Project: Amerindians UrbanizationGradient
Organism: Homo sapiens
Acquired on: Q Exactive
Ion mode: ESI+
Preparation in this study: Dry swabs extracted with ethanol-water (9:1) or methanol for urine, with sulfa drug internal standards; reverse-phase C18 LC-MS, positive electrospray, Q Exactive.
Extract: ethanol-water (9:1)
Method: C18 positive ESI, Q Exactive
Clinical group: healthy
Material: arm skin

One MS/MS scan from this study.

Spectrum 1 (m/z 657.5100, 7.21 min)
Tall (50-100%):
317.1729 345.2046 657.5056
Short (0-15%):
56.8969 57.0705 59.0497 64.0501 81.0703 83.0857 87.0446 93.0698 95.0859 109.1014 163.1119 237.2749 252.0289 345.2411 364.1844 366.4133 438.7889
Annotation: Best ion formula, uncertain: C39H70NaO6+.
Peak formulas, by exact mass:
- 657.5056 = precursor
- 345.2046 = C19H30NaO4+
- 317.1729 = C17H26NaO4+
- 163.1119 = C11H15O+
- 109.1014 = C8H13+
- 95.0859 = C7H11+
- 93.0698 = C7H9+
- 87.0446 = C4H7O2+
- 83.0857 = C6H11+
- 81.0703 = C6H9+
- 59.0497 = C3H7O+
- 57.0705 = C4H9+
